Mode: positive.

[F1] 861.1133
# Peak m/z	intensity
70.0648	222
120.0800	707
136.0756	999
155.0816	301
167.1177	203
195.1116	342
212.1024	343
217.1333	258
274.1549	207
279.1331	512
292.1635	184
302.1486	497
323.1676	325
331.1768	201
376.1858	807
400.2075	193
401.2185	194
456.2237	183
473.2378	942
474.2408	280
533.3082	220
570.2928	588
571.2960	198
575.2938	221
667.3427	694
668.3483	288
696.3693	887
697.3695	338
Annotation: By mass alone: 70.0648 C4H8N+. Often a marker: 70.0648 (proline immonium); isomers are possible. No confident formula. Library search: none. It comes off at 272 s.

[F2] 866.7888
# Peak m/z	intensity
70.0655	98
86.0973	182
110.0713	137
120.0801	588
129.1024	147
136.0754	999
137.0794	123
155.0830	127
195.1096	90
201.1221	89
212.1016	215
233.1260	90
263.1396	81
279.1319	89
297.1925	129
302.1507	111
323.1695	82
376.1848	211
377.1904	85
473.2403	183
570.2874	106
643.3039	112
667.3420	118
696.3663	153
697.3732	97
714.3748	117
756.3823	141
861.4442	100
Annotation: By mass alone: 86.0973 C5H12N+, 70.0655 C4H8N+. Often a marker: 86.0973 (leucine or isoleucine immonium); isomers are possible. No confident formula. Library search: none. It comes off at 274 s.

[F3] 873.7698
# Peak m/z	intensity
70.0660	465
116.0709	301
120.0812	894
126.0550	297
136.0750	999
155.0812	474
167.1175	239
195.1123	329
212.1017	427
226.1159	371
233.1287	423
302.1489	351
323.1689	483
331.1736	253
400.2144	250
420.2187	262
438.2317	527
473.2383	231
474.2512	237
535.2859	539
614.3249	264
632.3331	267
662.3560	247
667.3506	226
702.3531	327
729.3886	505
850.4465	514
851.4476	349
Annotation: By mass alone: 120.0812 C8H10N+, 116.0709 C5H10NO2+, 70.0660 C4H8N+. Often a marker: 120.0812 (phenylalanine immonium), 70.0660 (proline immonium); isomers are possible. No confident formula. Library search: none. It comes off at 274 s.

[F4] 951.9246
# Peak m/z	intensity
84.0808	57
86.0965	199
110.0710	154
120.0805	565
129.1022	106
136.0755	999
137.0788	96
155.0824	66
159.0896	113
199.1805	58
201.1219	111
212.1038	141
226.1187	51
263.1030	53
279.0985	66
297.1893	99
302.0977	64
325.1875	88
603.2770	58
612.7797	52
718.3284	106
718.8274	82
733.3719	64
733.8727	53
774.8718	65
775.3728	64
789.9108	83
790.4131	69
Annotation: By mass alone: 120.0805 C8H10N+, 86.0965 C5H12N+, 84.0808 C5H10N+. Often a marker: 120.0805 (phenylalanine immonium), 86.0965 (leucine or isoleucine immonium); isomers are possible. No confident formula. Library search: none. It comes off at 287 s.

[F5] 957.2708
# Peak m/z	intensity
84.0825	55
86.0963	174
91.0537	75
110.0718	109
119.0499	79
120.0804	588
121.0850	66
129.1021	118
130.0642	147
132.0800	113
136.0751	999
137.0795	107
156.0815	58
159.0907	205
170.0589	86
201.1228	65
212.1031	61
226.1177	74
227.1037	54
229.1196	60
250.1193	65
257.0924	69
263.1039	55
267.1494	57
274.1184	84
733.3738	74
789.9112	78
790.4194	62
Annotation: By mass alone: 156.0815 C11H10N+, 86.0963 C5H12N+. Often a marker: 86.0963 (leucine or isoleucine immonium); isomers are possible. No confident formula. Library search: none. It comes off at 301 s.

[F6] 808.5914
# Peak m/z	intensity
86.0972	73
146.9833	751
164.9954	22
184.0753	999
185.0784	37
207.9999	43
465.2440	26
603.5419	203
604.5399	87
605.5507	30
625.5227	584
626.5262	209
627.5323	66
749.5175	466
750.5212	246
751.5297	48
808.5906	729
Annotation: Losses from the precursor: C3H9N to 749.5175. By mass alone: 86.0972 C5H12N+. No confident formula. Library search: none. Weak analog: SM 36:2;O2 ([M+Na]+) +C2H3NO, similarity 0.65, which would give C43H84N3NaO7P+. It comes off at 453 s.

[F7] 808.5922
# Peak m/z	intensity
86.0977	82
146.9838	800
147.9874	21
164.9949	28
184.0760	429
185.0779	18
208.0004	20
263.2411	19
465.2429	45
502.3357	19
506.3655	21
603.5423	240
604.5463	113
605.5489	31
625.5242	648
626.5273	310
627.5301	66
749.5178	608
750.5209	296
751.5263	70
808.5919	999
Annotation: Losses from the precursor: C3H9N to 749.5178. By mass alone: 86.0977 C5H12N+. No confident formula. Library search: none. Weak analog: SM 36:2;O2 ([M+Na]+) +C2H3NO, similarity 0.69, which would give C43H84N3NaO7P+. It comes off at 462 s.

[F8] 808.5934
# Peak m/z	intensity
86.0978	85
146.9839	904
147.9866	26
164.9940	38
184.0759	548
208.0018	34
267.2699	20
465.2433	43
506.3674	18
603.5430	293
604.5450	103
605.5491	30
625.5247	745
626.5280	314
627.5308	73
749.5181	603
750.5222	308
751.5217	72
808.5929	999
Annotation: Losses from the precursor: C3H9N to 749.5181. No confident formula. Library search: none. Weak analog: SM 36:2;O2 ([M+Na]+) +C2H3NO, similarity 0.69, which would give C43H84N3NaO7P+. It comes off at 463 s.

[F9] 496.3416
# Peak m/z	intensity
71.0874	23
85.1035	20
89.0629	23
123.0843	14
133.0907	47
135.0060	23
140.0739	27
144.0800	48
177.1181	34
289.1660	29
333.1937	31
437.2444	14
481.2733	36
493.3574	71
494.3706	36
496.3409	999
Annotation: Best ion formula, uncertain: C31H46NO4+. This spectrum alone may not be enough to confirm it. It comes off at 507 s.

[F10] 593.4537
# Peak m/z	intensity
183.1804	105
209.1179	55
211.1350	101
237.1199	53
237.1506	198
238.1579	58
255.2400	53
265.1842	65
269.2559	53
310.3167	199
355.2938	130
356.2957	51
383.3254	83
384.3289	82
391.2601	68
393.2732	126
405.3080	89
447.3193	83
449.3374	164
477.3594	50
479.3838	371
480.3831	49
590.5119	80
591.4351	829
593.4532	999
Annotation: Candidate ion formulas, none certain: C34H61N2O6+ (79% of fragment height). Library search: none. It comes off at 584 s.

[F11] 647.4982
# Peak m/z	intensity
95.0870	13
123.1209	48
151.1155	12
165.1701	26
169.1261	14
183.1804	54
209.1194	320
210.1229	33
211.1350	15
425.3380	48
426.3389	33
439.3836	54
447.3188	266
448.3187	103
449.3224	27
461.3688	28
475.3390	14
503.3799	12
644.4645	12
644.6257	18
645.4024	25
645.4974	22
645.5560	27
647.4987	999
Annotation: Candidate ion formulas, none certain: C38H67N2O6+ (62% of fragment height). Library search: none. It comes off at 639 s.

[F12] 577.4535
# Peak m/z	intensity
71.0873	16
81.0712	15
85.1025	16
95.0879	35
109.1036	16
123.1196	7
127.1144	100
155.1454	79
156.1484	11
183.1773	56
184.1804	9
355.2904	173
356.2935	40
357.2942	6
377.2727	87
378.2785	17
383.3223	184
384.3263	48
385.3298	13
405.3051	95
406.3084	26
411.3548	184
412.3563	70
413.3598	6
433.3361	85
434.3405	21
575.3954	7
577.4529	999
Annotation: By mass alone: 85.1025 C6H13+, 81.0712 C6H9+. No confident formula. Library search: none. It comes off at 655 s.

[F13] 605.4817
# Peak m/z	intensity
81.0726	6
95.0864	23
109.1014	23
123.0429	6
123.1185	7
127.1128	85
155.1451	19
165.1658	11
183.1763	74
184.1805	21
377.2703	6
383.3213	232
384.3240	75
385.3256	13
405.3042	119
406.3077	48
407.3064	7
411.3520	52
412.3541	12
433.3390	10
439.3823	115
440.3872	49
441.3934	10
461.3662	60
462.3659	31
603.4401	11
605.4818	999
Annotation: By mass alone: 127.1128 C8H15O+, 109.1014 C8H13+, 95.0864 C7H11+. No confident formula. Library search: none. It comes off at 686 s.

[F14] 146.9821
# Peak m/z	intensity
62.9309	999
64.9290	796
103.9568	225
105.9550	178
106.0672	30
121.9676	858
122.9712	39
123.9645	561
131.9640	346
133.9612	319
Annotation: Likely inorganic or metal-containing ion. It comes off at 696 s.

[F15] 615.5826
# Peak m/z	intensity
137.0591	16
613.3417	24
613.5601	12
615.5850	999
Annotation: Composition C38H76N2NaO2+; not identified further. Another ion of the same compound would help confirm this. It comes off at 714 s.

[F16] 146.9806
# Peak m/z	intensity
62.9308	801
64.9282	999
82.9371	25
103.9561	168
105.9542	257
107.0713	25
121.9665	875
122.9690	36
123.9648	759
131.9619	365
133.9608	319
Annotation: Likely inorganic or metal-containing ion. It comes off at 730 s.

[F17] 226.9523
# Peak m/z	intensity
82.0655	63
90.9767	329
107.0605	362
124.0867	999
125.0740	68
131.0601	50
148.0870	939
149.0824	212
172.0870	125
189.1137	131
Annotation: Likely inorganic or metal-containing ion. A better scan would help confirm this. It comes off at 730 s.

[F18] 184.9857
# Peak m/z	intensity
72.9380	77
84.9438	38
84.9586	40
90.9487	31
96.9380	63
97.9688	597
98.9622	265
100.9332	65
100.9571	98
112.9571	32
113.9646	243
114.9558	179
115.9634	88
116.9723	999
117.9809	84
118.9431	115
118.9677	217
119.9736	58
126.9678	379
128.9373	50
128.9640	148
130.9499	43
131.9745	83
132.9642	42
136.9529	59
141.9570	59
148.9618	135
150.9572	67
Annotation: Likely inorganic or metal-containing ion. It comes off at 735 s.

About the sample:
Sample origin: Homo sapiens
Acquired on: maXis
Preparation in this study: Saliva extracted with standard methanol extraction; C18 reversed-phase UHPLC, Bruker maXis Impact, positive mode LC-MS/MS, 12 min gradient.
Run details: extract: methanol; treatment: before tooth brushing; time: time point 7; material: saliva
Project: SEED - Saliva Metabolomics
